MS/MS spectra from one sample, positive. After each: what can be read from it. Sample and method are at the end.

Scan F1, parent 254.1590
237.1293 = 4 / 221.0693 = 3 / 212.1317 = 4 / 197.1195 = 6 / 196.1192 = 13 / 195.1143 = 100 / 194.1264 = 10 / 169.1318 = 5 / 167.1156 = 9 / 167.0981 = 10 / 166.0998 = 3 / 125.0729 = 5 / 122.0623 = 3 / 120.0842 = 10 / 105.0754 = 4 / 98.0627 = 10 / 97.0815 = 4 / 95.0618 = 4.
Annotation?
Best ion formula, uncertain: C11H20N5O2+. A better scan would help confirm this. Retention 0.5 min.

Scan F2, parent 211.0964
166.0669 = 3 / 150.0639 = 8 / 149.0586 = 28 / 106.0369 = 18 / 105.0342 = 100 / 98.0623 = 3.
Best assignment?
[M+H]+ of C11H14O4, probably 2-(2-Hydroxyethoxy)ethyl benzoate, O=C(OCCOCCO)c1ccccc1. Class: Benzene and substituted derivatives. (p = 0.74). Retention 3.6 min.
Ranked candidates for C11H14O4 [M+H]+: 2-(2-Hydroxyethoxy)ethyl benzoate, O=C(OCCOCCO)c1ccccc1 (0.74); none of these (0.26)
Peak assignments: m/z 105.0342 C7H5O+ benzoyl; m/z 149.0586 C9H9O2+ (*CCOC(=O)c1ccccc1)

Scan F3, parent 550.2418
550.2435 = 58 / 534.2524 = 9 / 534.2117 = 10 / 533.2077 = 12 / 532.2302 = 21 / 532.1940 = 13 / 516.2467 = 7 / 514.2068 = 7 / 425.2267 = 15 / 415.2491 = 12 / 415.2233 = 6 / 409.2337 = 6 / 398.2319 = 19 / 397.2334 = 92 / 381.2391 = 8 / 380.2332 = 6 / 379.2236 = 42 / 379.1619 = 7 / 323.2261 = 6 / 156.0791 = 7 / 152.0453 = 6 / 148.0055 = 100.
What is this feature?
Best ion formula, uncertain: C26H41NNaO8S+. A better scan would help confirm this. (p = 0.76). Retention 3.7 min.
Peak assignments: m/z 148.0055 C4H6NO3S+; m/z 156.0791 C9H11NNa+; m/z 323.2261 C16H35O4S+; m/z 379.2236 C23H32NaO3+ (loss of C3H9NO5S); m/z 381.2391 C23H34NaO3+ (loss of C3H7NO5S); m/z 397.2334 C23H34NaO4+ (loss of C3H7NO4S); m/z 409.2337 C24H34NaO4+ (loss of C2H7NO4S); m/z 425.2267 C24H34NaO5+ (loss of C2H7NO3S); m/z 532.2302 C26H39NNaO7S+ (loss of H2O); m/z 534.2117 C25H37NNaO8S+ (loss of CH4); m/z 550.2435 C26H41NNaO8S+ (precursor)

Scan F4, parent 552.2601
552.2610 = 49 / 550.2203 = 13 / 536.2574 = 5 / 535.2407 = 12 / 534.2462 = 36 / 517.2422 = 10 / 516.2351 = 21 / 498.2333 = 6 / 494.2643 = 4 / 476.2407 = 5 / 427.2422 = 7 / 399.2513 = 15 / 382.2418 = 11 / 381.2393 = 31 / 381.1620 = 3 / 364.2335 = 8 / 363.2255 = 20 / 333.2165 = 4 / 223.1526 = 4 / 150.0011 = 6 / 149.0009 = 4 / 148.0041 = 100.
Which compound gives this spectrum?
C26H43NNaO8S+; most likely C26H43NO8S as [M+Na]+. No structure assigned. Class: Steroids and steroid derivatives. (p = 0.75). Retention 3.7 min.
Ranked candidates for C26H43NO8S [M+Na]+: CC(C=CC(=O)NCCS(=O)(=O)O)C1CCC2C3C(O)C(O)C4CC(O)CCC4(C)C3CC(O)C12C (0.08); CC(CC(O)C(=O)NCCS(=O)(=O)O)C1CCC2C3C(=O)CC4CC(O)CCC4(C)C3CC(O)C12C (in silico) (0.04); none of these (0.88)
Peak assignments: m/z 148.0041 C2H7NNaO3S+; m/z 364.2335 C17H34NO7+ (loss of C9H9NaOS); m/z 381.2393 C23H34NaO3+ (loss of C3H9NO5S); m/z 427.2422 C24H36NaO5+ (loss of C2H7NO3S); m/z 534.2462 C26H41NNaO7S+ (loss of H2O); m/z 552.2610 C26H43NNaO8S+ (precursor)

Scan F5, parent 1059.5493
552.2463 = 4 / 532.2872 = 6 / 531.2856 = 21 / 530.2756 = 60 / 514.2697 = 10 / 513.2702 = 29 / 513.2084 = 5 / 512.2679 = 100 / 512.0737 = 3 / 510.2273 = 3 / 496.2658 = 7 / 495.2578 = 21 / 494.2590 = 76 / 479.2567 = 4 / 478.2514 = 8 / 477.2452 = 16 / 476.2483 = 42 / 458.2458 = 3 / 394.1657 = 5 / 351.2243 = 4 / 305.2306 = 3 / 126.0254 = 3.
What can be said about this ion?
Best ion formula, uncertain: C52H87N2O16S2+. Class: Steroids and steroid derivatives. This ion alone may not settle the call. (p = 0.89). Retention 3.8 min.
Peak assignments: m/z 514.2697 C22H44NO10S+

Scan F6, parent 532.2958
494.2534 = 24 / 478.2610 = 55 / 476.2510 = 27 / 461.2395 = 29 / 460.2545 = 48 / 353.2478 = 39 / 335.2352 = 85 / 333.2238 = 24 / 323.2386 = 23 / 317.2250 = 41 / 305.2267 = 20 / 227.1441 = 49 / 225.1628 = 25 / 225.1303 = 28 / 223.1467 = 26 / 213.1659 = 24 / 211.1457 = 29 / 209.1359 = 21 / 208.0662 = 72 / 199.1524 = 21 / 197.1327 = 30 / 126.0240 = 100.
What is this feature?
C26H46NO8S+; most likely C26H45NO8S as [M+H]+. No structure assigned. Class: Steroids and steroid derivatives. A better scan would help confirm this. (p = 0.74). Retention 3.9 min.
Ranked candidates for C26H45NO8S [M+H]+: CC(CCC(=O)NCCS(=O)(=O)O)C1CCC2(O)C3C(O)CC4CC(O)CC(O)C4(C)C3CCC12C (0.08); CC(CCC(=O)NCCS(=O)(=O)O)C1CCC2C3C(O)CC4C(O)C(O)CCC4(C)C3CC(O)C12C (0.05); none of these (0.87)
Peak assignments: m/z 197.1327 C15H17+; m/z 199.1524 C12H23S+; m/z 209.1359 C13H21S+; m/z 213.1659 C13H25S+; m/z 223.1467 C17H19+; m/z 225.1303 C13H21OS+; m/z 225.1628 C17H21+; m/z 227.1441 C16H19O+; m/z 305.2267 C23H29+; m/z 317.2250 C24H29+; m/z 333.2238 C21H33OS+ (loss of C5H13NO7); m/z 335.2352 C24H31O+ (loss of C2H15NO7S); m/z 353.2478 C24H33O2+ (loss of C2H13NO6S); m/z 460.2545 C26H38NO4S+ (loss of H8O4); m/z 478.2610 C26H40NO5S+ (loss of 3 H2O)

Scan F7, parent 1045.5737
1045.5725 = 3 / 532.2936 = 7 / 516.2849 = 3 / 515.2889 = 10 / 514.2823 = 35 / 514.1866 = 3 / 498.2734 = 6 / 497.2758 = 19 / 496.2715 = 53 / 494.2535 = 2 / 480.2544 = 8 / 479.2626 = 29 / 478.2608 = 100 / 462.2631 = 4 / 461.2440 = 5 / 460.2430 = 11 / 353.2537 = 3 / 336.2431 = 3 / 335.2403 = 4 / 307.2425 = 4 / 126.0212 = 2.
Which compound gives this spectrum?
Best ion formula, uncertain: C52H89N2O15S2+. This ion alone may not settle the call. (p = 0.64). Retention 4.0 min.

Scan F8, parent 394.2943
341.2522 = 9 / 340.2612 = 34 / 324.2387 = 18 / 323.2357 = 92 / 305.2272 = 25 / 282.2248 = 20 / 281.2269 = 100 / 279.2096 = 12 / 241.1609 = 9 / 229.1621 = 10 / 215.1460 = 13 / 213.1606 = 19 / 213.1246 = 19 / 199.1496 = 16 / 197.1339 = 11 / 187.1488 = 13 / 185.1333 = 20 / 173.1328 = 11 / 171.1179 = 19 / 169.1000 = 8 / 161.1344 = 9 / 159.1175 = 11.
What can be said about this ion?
Best ion formula, uncertain: C23H40NO4+. Class: Steroids and steroid derivatives. (p = 0.90). Retention 4.2 min.
Peak assignments: m/z 159.1175 C12H15+; m/z 169.1000 C13H13+; m/z 171.1179 C13H15+; m/z 173.1328 C13H17+; m/z 185.1333 C14H17+; m/z 187.1488 C14H19+; m/z 279.2096 C21H27+ (loss of C2H13NO4); m/z 281.2269 C21H29+ (loss of C2H11NO4); m/z 305.2272 C23H29+ (loss of H11NO4); m/z 323.2357 C23H31O+ (loss of H9NO3)

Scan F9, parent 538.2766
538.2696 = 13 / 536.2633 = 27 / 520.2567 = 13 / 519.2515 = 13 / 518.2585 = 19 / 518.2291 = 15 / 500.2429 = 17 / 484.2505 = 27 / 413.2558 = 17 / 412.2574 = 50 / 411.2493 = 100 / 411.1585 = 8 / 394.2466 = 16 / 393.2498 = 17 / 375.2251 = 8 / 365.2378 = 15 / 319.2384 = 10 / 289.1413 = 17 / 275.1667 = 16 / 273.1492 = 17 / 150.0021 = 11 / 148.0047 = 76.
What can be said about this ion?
Best ion formula, uncertain: C26H45NNaO7S+. A better scan would help confirm this. (p = 0.88). Retention 4.2 min.
Peak assignments: m/z 148.0047 C2H7NNaO3S+; m/z 150.0021 C3H4NO6+; m/z 275.1667 C14H27O3S+

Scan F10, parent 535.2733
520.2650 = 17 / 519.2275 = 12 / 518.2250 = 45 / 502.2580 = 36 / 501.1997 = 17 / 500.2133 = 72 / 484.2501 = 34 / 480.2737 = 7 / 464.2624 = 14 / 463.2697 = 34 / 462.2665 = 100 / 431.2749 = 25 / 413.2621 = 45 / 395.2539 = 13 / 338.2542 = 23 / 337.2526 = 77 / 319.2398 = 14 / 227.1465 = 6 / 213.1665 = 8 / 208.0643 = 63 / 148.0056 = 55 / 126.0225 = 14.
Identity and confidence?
Best ion formula, uncertain: C27H44NaO7S+. This ion alone may not settle the call. Much of the strong signal is not assigned to this ion. Retention 4.3 min.

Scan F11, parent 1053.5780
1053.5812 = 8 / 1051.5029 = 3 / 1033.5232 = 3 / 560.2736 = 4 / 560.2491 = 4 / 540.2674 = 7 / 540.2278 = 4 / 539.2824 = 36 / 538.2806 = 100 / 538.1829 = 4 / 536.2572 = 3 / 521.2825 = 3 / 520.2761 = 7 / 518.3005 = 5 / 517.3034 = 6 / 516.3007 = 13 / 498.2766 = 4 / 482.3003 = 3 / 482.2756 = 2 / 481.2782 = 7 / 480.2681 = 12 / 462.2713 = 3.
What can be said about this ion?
Ion formula C52H90N2NaO14S2+; adduct and structure open. A better scan would help confirm this. Much of the strong signal is not assigned to this ion. Retention 4.5 min.

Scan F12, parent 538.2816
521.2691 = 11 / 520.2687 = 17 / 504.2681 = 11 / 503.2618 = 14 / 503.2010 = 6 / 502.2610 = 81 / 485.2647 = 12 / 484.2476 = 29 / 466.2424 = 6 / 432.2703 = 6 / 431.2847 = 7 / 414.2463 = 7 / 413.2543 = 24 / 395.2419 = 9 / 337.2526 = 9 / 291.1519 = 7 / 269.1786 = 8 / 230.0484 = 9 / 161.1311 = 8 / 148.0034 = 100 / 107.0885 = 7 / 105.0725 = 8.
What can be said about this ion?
[M+Na]+ of C26H45NO7S; probably Taurocholic acid, CC(CCC(=O)NCCS(=O)(=O)O)C1CCC2C3C(O)CC4CC(O)CCC4(C)C3CC(O)C12C or a near isomer. Class: Steroids and steroid derivatives. A better scan would help confirm this. (p = 0.76). Retention 4.5 min.
Ranked candidates for C26H45NO7S [M+Na]+: Taurocholic acid, CC(CCC(=O)NCCS(=O)(=O)O)C1CCC2C3C(O)CC4CC(O)CCC4(C)C3CC(O)C12C (0.18); CC(CCC(=O)NCCS(=O)(=O)O)C1C(O)CC2C3C(O)CC4CC(O)CCC4(C)C3CCC21C (0.08); CC(CCC(=O)NCCS(=O)(=O)O)C1CCC2C3C(O)CC4CC(O)CCC4(C)C3C(O)CC12C (0.04); none of these (0.70)
Peak assignments: m/z 105.0725 C5H13S+; m/z 230.0484 C9H12NO4S+; m/z 432.2703 C23H39NNaO5+ (loss of C3H6O2S); m/z 520.2687 C26H43NNaO6S+ (loss of H2O)

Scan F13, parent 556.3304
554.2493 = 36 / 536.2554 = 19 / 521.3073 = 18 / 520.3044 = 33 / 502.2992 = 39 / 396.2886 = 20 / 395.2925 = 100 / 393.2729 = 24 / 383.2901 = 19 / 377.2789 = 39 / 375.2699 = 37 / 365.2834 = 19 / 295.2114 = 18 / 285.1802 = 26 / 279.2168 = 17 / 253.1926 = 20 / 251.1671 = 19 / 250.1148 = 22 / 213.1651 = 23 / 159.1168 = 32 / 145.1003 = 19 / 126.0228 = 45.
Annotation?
Best ion formula, uncertain: C29H50NO7S+. Class: Steroids and steroid derivatives. (p = 0.63). Retention 4.6 min.
Peak assignments: m/z 126.0228 C2H8NO3S+; m/z 145.1003 C11H13+; m/z 159.1168 C12H15+; m/z 213.1651 C16H21+; m/z 251.1671 C12H27O3S+; m/z 279.2168 C14H31O5+; m/z 295.2114 C14H31O6+; m/z 365.2834 C26H37O+ (loss of C3H13NO6S); m/z 395.2925 C27H39O2+ (loss of C2H11NO5S); m/z 396.2886 C26H38NO2+ (loss of C3H12O5S); m/z 502.2992 C29H44NO4S+ (loss of 3 H2O)

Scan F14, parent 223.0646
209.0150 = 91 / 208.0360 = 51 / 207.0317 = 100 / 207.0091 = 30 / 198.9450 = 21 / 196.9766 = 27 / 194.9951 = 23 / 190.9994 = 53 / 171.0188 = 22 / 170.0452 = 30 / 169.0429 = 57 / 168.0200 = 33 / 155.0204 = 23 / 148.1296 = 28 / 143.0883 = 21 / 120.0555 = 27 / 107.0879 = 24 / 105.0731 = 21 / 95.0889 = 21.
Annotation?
Reads as siloxane background ion. A better scan would help confirm this. (p = 0.93). Retention 4.7 min.

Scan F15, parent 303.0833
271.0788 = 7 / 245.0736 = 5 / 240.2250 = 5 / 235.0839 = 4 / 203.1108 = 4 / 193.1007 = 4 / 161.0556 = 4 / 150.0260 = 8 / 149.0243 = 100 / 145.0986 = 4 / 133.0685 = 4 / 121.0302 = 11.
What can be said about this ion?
Best ion formula, uncertain: C16H15O6+. (p = 0.69). Retention 4.7 min.
Peak assignments: m/z 149.0243 C8H5O3+ (loss of C8H10O3)

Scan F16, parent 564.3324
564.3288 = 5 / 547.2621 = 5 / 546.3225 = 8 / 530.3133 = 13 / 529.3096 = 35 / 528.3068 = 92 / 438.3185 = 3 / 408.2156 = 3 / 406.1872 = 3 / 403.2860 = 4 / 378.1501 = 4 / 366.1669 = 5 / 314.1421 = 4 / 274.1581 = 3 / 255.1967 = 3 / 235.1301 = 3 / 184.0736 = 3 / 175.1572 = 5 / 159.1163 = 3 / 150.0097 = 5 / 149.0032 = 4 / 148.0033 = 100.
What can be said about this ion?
C29H51NNaO6S+; most likely C29H51NO6S as [M+Na]+. No structure assigned. Retention 5.3 min.

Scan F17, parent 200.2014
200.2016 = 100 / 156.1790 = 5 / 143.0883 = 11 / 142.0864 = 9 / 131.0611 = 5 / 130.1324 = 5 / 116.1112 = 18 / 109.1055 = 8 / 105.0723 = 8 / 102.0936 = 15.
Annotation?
Ion formula C12H26NO+; adduct and structure open. A better scan would help confirm this. Retention 5.7 min.

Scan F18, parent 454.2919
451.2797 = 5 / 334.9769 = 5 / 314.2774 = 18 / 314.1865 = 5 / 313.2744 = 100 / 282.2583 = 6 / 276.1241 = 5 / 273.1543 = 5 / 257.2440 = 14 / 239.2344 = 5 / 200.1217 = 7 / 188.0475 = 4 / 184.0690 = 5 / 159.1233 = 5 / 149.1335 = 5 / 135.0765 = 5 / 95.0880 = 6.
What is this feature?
Ion formula C21H45NO7P+; adduct and structure open. Class: Glycerophospholipids. A better scan would help confirm this. (p = 0.96). Retention 5.8 min.
Peak assignments: m/z 149.1335 C11H17+; m/z 188.0475 C7H11NO3P+; m/z 313.2744 C19H37O3+ (loss of C2H8NO4P)

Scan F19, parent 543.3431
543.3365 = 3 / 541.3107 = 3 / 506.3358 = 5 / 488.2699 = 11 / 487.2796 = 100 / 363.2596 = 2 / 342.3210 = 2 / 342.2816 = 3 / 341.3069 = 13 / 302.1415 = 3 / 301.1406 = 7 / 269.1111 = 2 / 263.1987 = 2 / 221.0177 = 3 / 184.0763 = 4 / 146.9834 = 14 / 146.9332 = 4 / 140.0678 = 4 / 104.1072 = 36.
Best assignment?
Losses from the precursor: C4H8 to 487.2796. By mass alone: 104.1072 C5H14NO+. No formula scored well. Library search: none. Retention 6.4 min.

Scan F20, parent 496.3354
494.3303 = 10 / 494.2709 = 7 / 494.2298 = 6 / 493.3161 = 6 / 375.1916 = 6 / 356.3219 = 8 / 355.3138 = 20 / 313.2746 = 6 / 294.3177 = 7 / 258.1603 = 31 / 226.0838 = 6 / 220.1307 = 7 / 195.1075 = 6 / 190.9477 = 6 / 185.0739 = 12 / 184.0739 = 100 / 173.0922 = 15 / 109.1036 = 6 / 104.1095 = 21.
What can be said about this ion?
Best ion formula, uncertain: C24H51NO7P+. A better scan would help confirm this. (p = 0.87). Retention 6.5 min.
Peak assignments: m/z 184.0739 C5H15NO4P+; m/z 226.0838 C7H17NO5P+; m/z 313.2746 C19H37O3+ (loss of C5H14NO4P)

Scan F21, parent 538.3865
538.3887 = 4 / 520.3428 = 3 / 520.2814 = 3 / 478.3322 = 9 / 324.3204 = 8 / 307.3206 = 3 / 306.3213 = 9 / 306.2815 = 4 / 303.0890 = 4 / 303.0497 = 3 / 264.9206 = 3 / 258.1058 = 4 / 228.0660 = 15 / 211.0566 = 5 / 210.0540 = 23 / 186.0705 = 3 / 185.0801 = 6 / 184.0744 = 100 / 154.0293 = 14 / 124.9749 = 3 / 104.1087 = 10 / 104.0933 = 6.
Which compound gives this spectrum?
C27H57NO7P+; most likely C27H56NO7P as [M+H]+. No structure assigned. Class: Glycerophospholipids. (p = 0.82). Retention 6.7 min.
Peak assignments: m/z 478.3322 C24H49NO6P+ (loss of C3H8O); m/z 538.3887 C27H57NO7P+ (precursor)

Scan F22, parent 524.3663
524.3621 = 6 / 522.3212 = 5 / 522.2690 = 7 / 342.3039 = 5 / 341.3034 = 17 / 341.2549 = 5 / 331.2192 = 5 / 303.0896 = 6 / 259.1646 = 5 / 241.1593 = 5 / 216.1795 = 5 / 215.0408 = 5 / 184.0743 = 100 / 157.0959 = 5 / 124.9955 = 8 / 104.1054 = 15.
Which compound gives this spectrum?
Best ion formula, uncertain: C26H55NO7P+. A better scan would help confirm this. (p = 0.81). Retention 6.9 min.
Peak assignments: m/z 241.1593 C17H21O+; m/z 341.3034 C21H41O3+ (loss of C5H14NO4P)

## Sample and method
Source given for the study: animalia
Acquired on: maXis
Preparation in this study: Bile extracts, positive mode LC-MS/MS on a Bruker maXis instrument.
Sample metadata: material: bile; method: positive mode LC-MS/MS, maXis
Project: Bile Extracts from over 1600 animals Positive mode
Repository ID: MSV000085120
